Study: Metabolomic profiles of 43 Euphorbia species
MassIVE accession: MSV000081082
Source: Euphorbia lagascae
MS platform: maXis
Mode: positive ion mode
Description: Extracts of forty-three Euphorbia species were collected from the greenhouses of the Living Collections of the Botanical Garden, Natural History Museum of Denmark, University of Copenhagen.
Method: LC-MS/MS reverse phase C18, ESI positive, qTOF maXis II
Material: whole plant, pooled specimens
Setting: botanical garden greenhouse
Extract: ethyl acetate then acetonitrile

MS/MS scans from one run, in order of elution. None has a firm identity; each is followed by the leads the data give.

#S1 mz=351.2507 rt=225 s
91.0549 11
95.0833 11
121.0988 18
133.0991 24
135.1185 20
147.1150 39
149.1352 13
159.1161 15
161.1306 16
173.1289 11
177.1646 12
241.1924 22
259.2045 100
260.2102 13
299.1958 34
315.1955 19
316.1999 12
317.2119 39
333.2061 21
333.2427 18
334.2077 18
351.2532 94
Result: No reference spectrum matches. No formula scored well. Small ions: 159.1161 C12H15+.

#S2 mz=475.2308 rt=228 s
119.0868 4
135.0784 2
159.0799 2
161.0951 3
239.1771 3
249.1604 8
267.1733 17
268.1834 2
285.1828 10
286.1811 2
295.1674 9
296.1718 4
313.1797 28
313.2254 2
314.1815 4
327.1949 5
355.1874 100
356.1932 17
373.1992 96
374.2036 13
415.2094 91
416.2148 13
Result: Likely formula C26H34O8 ([M+H]+, ion C26H35O8+).
Peak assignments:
  249.1604: C19H21+
  267.1733: C19H23O+
  285.1828: C19H25O2+ (loss of C7H10O6)
  295.1674: C20H23O2+ (loss of C6H12O6)
  355.1874: C22H27O4+ (loss of C4H8O4)
  373.1992: C22H29O5+ (loss of C4H6O3)
  415.2094: C24H31O6+ (loss of C2H4O2)

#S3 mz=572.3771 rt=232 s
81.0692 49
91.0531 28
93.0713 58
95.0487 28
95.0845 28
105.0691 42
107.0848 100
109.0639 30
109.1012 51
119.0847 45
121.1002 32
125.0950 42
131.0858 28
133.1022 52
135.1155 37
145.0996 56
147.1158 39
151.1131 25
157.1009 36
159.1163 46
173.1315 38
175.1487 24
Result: Likely formula C30H50O9 ([M+NH4]+, ion C30H54NO9+).
Peak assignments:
  81.0692: C6H9+
  91.0531: C7H7+
  95.0487: C6H7O+
  95.0845: C7H11+
  105.0691: C8H9+
  107.0848: C8H11+
  109.0639: C7H9O+
  109.1012: C8H13+
  119.0847: C9H11+
  125.0950: C8H13O+
  145.0996: C11H13+
  157.1009: C12H13+
  159.1163: C12H15+
  173.1315: C13H17+

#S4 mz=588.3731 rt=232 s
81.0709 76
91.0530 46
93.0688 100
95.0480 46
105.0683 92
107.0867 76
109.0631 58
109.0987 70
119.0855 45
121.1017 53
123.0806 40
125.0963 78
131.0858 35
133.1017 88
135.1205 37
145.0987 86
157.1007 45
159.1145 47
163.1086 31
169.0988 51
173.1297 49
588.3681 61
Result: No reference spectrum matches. No formula scored well. Small ions: 157.1007 C12H13+, 119.0855 C9H11+, 105.0683 C8H9+, 93.0688 C7H9+, 91.0530 C7H7+. Commonly read as 91.0530 (benzyl or tropylium), though other structures fit.

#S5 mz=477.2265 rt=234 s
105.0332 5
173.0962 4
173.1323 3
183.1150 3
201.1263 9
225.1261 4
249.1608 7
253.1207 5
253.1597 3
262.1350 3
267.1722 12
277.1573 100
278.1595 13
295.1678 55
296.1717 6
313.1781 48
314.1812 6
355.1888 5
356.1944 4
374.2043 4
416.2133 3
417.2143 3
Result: Best ion formula, uncertain: C29H33O6+.
Peak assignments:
  105.0332: C7H5O+
  201.1263: C14H17O+
  249.1608: C19H21+
  253.1207: C17H17O2+
  267.1722: C19H23O+
  277.1573: C20H21O+
  295.1678: C20H23O2+ (loss of C9H10O4)
  313.1781: C20H25O3+ (loss of C9H8O3)
  355.1888: C22H27O4+ (loss of C7H6O2)

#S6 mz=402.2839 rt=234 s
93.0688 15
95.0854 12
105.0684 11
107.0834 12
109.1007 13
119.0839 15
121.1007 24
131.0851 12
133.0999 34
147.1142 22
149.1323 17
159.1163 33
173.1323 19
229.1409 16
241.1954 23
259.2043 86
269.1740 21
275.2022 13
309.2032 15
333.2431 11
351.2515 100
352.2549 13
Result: Likely formula C21H36O6 ([M+NH4]+, ion C21H40NO6+).
Peak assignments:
  93.0688: C7H9+
  95.0854: C7H11+
  105.0684: C8H9+
  109.1007: C8H13+
  119.0839: C9H11+
  131.0851: C10H11+
  159.1163: C12H15+
  229.1409: C12H21O4+ (loss of C9H19NO2)
  259.2043: C18H27O+ (loss of C3H13NO5)
  269.1740: C15H25O4+ (loss of C6H15NO2)
  309.2032: C18H29O4+ (loss of C3H11NO2)

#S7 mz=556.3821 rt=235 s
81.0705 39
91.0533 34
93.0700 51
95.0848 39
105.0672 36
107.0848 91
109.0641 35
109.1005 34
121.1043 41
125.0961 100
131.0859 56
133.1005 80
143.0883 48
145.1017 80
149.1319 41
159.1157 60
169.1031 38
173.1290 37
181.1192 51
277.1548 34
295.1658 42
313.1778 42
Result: Composition C30H54NO8+; not identified further. Another ion of the same compound would help confirm this.

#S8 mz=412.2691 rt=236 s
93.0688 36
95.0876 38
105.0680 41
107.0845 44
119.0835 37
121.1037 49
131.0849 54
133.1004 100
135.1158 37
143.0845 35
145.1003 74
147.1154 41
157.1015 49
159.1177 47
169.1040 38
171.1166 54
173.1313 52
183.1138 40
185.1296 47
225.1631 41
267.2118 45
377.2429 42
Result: Best ion formula, uncertain: C22H38NO6+.

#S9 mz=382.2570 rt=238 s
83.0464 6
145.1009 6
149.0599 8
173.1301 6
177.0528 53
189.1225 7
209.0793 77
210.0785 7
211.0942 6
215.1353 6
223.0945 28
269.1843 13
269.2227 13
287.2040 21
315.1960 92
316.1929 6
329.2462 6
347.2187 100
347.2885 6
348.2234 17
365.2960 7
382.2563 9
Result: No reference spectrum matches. No formula scored well. Precursor loses H2O + NH3 to 347.2187. Small ions: 145.1009 C11H13+.

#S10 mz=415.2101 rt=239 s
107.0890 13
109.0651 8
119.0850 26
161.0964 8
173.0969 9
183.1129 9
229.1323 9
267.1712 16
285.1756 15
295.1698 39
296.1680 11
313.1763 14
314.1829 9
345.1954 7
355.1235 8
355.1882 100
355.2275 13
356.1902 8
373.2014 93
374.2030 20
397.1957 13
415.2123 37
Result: Composition C24H31O6+; not identified further.

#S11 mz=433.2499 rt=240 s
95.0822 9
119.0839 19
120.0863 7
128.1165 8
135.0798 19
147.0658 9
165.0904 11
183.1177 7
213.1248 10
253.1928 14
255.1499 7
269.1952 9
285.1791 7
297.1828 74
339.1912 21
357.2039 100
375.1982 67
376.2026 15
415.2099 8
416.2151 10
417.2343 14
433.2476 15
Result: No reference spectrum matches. No formula scored well. Small ions: 165.0904 C10H13O2+, 135.0798 C9H11O+, 128.1165 C6H14N3+, 119.0839 C9H11+.

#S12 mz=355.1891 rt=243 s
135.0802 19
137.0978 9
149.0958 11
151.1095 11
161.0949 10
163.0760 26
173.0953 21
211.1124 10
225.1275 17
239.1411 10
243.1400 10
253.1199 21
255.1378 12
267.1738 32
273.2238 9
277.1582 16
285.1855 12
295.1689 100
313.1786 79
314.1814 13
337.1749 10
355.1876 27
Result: Composition C22H27O4+; not identified further. Another ion of the same compound would help confirm this.

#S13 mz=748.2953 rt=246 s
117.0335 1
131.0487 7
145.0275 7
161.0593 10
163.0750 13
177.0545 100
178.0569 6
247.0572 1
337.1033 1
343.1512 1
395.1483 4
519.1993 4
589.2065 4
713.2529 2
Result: Likely formula C40H42O13 ([M+NH4]+, ion C40H46NO13+).

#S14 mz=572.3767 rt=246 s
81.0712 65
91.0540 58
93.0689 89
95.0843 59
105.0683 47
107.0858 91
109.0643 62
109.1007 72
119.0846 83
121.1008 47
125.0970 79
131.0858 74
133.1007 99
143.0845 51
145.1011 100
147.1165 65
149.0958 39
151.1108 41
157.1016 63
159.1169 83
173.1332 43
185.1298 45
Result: Likely formula C30H50O9 ([M+NH4]+, ion C30H54NO9+).
Peak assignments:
  91.0540: C7H7+
  93.0689: C7H9+
  95.0843: C7H11+
  105.0683: C8H9+
  109.0643: C7H9O+
  109.1007: C8H13+
  119.0846: C9H11+
  143.0845: C11H11+
  149.0958: C10H13O+
  151.1108: C10H15O+

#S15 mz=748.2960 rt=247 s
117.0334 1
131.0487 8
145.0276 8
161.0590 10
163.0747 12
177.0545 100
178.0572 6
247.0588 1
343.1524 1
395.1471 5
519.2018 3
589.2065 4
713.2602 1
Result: Likely formula C40H42O13 ([M+NH4]+, ion C40H46NO13+).

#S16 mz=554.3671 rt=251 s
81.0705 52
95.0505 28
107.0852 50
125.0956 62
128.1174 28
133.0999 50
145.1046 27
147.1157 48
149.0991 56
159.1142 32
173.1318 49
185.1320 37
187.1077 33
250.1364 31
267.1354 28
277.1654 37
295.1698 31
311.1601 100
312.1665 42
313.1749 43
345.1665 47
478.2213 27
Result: Best ion formula, uncertain: C30H52NO8+.

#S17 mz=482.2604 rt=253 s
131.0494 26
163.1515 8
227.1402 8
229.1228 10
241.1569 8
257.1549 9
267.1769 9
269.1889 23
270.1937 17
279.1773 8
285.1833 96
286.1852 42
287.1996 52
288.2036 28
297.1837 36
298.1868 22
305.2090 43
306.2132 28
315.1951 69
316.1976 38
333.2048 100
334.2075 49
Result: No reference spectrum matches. No formula scored well.

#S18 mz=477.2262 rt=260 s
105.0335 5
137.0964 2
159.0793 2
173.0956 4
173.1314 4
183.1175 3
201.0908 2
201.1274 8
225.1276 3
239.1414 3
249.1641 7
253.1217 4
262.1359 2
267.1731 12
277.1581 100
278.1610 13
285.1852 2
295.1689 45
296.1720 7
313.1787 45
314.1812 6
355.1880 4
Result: Best ion formula, uncertain: C29H33O6+.

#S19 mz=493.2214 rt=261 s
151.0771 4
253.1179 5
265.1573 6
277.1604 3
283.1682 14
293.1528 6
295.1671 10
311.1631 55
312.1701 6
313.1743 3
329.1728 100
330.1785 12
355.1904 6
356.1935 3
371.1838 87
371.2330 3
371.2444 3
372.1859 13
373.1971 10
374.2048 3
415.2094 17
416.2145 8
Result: Likely formula C29H32O7 ([M+H]+, ion C29H33O7+).
Possible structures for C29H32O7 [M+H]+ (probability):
  Anthoptilide D, CC(=O)OC1C(=O)C=C(C)C2CC3=C(C)C(=O)OC3C=C(C)CCC(OC(=O)c3ccccc3)C21C: 17%
  not listed: 83%
Peak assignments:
  265.1573: C19H21O+
  283.1682: C19H23O2+
  293.1528: C20H21O2+
  295.1671: C20H23O2+ (loss of C9H10O5)
  311.1631: C20H23O3+ (loss of C9H10O4)
  329.1728: C20H25O4+ (loss of C9H8O3)
  371.1838: C22H27O5+ (loss of C7H6O2)
  373.1971: C22H29O5+ (loss of C7H4O2)

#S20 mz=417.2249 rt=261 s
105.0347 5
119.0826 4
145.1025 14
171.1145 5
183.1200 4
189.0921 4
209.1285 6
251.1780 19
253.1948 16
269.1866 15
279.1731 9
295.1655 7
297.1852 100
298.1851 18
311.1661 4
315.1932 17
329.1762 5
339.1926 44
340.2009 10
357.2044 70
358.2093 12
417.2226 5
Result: Likely formula C24H32O6 ([M+H]+, ion C24H33O6+).
Possible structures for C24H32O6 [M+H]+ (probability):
  C=C1CC23CC1CCC2C1(C)CCC(OC(C)=O)C2(C)C(=O)OC(C3OC(C)=O)C12: 10%
  not listed: 90%
Peak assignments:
  251.1780: C19H23+ (loss of C5H10O6)
  269.1866: C19H25O+ (loss of C5H8O5)
  279.1731: C20H23O+ (loss of C4H10O5)
  295.1655: C20H23O2+ (loss of C4H10O4)
  315.1932: C20H27O3+ (loss of C4H6O3)
  339.1926: C22H27O3+ (loss of C2H6O3)
  340.2009: C22H28O3+•
  357.2044: C22H29O4+ (loss of C2H4O2)
  417.2226: C24H33O6+ (precursor)

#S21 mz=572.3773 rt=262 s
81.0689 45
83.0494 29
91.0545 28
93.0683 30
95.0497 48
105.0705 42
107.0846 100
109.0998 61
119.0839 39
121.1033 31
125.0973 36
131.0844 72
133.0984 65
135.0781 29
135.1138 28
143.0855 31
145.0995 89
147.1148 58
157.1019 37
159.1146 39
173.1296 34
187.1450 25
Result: Best ion formula, uncertain: C30H54NO9+. This scan alone may not settle the call.
Peak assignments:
  81.0689: C6H9+
  83.0494: C5H7O+
  91.0545: C7H7+
  93.0683: C7H9+
  107.0846: C8H11+
  109.0998: C8H13+
  119.0839: C9H11+
  131.0844: C10H11+
  145.0995: C11H13+
  159.1146: C12H15+

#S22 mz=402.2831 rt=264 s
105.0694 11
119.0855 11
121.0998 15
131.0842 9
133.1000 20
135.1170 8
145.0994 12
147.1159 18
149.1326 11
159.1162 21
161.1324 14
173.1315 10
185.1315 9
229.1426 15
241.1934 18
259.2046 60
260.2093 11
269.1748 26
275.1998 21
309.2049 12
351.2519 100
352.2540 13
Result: Composition C21H40NO6+; not identified further.
Peak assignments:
  105.0694: C8H9+
  119.0855: C9H11+
  131.0842: C10H11+
  145.0994: C11H13+
  159.1162: C12H15+
  173.1315: C13H17+
  185.1315: C14H17+
  229.1426: C12H21O4+ (loss of C9H19NO2)
  241.1934: C18H25+ (loss of C3H15NO6)
  259.2046: C18H27O+ (loss of C3H13NO5)
  269.1748: C18H23NO+•
  275.1998: C18H27O2+ (loss of C3H13NO4)
  309.2049: C18H29O4+ (loss of C3H11NO2)
